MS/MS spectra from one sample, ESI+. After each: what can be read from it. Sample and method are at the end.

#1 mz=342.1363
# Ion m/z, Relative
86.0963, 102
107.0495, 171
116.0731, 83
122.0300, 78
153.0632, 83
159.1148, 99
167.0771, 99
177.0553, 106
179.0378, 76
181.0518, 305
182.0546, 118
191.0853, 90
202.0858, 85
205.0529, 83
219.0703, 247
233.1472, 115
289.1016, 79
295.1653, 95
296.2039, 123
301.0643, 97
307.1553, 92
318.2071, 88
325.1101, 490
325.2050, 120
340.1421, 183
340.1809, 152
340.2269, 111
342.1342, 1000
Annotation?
Neutral losses: NH3 to 325.1101. By mass alone: 116.0731 C5H10NO2+, 86.0963 C5H12N+. Candidate ion formulas, none certain: C14H25NNaO5S+, score 0.23. RT 3.2 min.

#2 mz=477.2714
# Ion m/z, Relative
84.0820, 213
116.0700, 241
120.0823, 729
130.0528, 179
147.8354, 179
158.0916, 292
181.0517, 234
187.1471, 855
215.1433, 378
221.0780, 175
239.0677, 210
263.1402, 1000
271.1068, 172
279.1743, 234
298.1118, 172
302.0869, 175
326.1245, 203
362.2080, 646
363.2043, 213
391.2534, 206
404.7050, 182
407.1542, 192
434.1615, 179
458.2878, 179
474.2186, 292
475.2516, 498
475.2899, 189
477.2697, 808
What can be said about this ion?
Ion formula probably C24H37N4O6+. A better scan would help confirm this. RT 3.2 min.
Peak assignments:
m/z 84.0820 C5H10N+
m/z 120.0823 C8H10N+
m/z 158.0916 C6H12N3O2+
m/z 215.1433 C15H19O+
m/z 221.0780 C7H13N2O6+
m/z 239.0677 C10H11N2O5+
m/z 263.1402 C14H19N2O3+
m/z 362.2080 C19H28N3O4+ loss of C5H9NO2
m/z 363.2043 C18H27N4O4+ loss of C6H10O2
m/z 477.2697 precursor

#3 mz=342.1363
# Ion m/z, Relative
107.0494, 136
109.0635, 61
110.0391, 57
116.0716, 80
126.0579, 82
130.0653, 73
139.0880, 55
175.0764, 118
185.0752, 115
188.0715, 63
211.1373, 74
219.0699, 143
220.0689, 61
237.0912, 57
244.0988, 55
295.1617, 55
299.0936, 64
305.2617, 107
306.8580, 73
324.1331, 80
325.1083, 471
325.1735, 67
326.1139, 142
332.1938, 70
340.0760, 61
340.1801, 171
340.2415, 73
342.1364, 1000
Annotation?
Neutral losses: NH3 to 325.1083. By mass alone: 116.0716 C5H10NO2+. RT 3.2 min.

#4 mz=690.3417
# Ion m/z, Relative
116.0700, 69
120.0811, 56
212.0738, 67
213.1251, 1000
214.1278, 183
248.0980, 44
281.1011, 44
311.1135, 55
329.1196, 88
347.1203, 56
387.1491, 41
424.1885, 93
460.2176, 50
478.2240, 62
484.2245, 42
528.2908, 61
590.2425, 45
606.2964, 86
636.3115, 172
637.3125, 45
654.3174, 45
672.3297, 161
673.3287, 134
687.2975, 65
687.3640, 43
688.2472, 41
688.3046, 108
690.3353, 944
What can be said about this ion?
Neutral losses: H2O to 672.3297, 3 H2O to 636.3115. By mass alone: 116.0700 C5H10NO2+. Candidate ion formulas, none certain: C39H46F2N3O6+, score 0.48; C40H50FNO6P+, score 0.48. RT 3.2 min.

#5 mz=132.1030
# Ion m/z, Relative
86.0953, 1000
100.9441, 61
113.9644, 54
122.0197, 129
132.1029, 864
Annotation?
Tentatively Leucine, CC(C)CC(N)C(=O)O or a related isomer (C6H13NO2, [M+H]+). Likely class: Carboxylic acids and derivatives. RT 3.1 min.
Chance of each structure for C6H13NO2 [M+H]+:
Leucine, CC(C)CC(N)C(=O)O (60%)
Isoleucine, CCC(C)C(N)C(=O)O (6%)
not listed (34%)
Peak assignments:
m/z 86.0953 C5H12N+ loss of CH2O2
m/z 132.1029 precursor

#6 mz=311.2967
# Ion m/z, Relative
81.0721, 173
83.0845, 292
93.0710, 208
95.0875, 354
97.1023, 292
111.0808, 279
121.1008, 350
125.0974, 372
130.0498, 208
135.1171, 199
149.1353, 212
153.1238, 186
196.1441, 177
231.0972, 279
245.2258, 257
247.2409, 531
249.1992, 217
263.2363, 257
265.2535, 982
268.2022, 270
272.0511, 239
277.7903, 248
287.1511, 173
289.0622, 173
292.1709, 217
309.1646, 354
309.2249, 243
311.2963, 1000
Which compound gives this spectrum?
Likely the lipid FA 18:1 ethyl ester (C20H38O2, [M+H]+). RT 3.2 min.

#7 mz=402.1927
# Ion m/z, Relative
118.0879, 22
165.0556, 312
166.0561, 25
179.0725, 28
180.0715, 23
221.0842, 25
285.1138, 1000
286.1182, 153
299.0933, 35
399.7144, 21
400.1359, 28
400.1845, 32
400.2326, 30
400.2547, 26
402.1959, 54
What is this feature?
Ion formula probably C22H28NO6+. RT 3.1 min.
Peak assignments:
m/z 165.0556 C9H9O3+
m/z 285.1138 C17H17O4+ loss of C5H11NO2
m/z 402.1959 precursor

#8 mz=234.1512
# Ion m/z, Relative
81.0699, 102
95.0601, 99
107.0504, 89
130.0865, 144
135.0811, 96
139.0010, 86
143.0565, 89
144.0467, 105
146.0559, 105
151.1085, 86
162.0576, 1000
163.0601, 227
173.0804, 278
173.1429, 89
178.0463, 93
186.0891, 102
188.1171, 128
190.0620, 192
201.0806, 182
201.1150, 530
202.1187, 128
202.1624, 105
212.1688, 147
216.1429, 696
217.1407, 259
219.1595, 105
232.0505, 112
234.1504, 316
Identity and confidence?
Ion formula probably C14H20NO2+. RT 3.3 min.

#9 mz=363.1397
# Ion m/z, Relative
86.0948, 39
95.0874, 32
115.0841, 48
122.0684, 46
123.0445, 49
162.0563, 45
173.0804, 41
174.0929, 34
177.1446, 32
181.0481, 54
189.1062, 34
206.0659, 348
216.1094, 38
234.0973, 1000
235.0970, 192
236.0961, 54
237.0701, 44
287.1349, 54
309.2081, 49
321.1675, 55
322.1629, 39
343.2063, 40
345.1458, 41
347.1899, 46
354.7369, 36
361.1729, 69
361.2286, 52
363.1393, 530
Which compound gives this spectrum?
Ion formula probably C18H23N2O4S+. A better scan would help confirm this. RT 3.1 min.
Peak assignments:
m/z 123.0445 C7H7O2+
m/z 162.0563 C9H8NO2+
m/z 173.0804 C8H13O4+ loss of C10H10N2S
m/z 206.0659 C11H12NOS+ loss of C7H11NO3
m/z 234.0973 C13H16NOS+ loss of C5H7NO3
m/z 235.0970 C13H15O4+ loss of C5H8N2S
m/z 236.0961 C9H18NO4S+ loss of C9H5N
m/z 237.0701 C11H13N2O2S+ loss of C7H10O2
m/z 363.1393 precursor

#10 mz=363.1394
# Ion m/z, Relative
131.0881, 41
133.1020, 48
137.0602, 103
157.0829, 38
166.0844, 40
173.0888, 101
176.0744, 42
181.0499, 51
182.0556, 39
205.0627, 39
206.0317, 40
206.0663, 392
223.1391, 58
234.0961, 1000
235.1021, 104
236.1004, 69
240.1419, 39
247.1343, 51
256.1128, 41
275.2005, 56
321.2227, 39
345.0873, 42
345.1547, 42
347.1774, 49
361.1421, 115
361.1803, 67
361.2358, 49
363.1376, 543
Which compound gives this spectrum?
Ion formula probably C18H23N2O4S+. A better scan would help confirm this. RT 3.1 min.
Peak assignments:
m/z 133.1020 C10H13+
m/z 137.0602 C8H9O2+
m/z 176.0744 C7H14NO2S+ loss of C11H9NO2
m/z 181.0499 C9H9O4+ loss of C9H14N2S
m/z 206.0663 C11H12NOS+ loss of C7H11NO3
m/z 234.0961 C13H16NOS+ loss of C5H7NO3
m/z 247.1343 C15H19O3+ loss of C3H4N2OS
m/z 363.1376 precursor

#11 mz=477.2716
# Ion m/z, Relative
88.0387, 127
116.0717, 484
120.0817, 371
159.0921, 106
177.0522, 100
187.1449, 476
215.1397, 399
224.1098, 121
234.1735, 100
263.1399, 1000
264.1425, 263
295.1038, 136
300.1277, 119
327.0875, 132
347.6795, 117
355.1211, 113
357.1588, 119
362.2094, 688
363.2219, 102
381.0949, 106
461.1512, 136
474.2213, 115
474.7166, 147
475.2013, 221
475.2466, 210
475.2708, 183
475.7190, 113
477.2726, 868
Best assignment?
Ion formula probably C24H37N4O6+. A better scan would help confirm this. RT 3.2 min.
Peak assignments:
m/z 88.0387 C3H6NO2+
m/z 116.0717 C5H10NO2+
m/z 120.0817 C8H10N+
m/z 159.0921 C10H11N2+
m/z 177.0522 C5H9N2O5+
m/z 187.1449 C9H19N2O2+
m/z 215.1397 C10H19N2O3+
m/z 224.1098 C15H14NO+
m/z 263.1399 C14H19N2O3+
m/z 295.1038 C12H15N4O5+ loss of C12H22O
m/z 300.1277 C17H18NO4+ loss of C7H19N3O2
m/z 362.2094 C19H28N3O4+ loss of C5H9NO2
m/z 477.2726 precursor

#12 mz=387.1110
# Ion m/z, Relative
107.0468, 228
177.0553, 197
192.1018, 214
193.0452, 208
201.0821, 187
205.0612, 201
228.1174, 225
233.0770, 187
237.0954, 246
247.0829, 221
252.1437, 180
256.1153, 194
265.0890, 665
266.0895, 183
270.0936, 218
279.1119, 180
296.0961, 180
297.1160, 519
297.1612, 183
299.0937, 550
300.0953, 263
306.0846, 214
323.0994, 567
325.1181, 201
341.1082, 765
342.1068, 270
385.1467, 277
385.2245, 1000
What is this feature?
Ion formula probably C20H19O8+. A better scan would help confirm this. Much of the strong signal is not assigned to this ion. RT 3.1 min.

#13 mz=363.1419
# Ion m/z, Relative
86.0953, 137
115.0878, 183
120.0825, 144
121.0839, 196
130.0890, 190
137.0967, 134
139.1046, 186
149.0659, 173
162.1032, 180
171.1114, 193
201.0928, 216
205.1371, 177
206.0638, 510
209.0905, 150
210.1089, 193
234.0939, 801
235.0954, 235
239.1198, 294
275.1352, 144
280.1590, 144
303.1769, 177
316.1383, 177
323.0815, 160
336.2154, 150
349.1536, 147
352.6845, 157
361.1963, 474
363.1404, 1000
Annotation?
Ion formula probably C18H23N2O4S+. A better scan would help confirm this. RT 3.2 min.
Peak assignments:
m/z 86.0953 C5H12N+
m/z 115.0878 C5H11N2O+
m/z 120.0825 C8H10N+
m/z 137.0967 C9H13O+
m/z 201.0928 C13H13O2+ loss of C5H10N2O2S
m/z 206.0638 C11H12NOS+ loss of C7H11NO3
m/z 239.1198 C15H15N2O+ loss of C3H8O3S
m/z 363.1404 precursor

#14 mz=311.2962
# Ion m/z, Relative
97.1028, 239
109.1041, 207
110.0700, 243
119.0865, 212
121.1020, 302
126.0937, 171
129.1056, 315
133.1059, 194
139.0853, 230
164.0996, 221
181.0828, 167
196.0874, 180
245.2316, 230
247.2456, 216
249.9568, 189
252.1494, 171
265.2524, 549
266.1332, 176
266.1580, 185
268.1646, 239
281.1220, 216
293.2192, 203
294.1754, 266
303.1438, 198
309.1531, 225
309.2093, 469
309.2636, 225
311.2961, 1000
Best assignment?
Ion formula probably C20H39O2+. Much of the strong signal is not assigned to this ion. RT 3.1 min.

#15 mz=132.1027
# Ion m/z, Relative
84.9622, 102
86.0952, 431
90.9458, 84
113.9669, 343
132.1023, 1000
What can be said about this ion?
Likely formula C6H13NO2 ([M+H]+, ion C6H14NO2+). RT 3.1 min.

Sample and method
Source: Mus musculus
MS platform: maXis
Treatment: normal chow diet
Extract: ethanol-water (9:1)
Material: feces
Method: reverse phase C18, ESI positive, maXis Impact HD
Time: 11 months
Strain: C57Bl/6
Genotype: Cd8a knockout
Health: CD8KO
Antibiotics: none
Title: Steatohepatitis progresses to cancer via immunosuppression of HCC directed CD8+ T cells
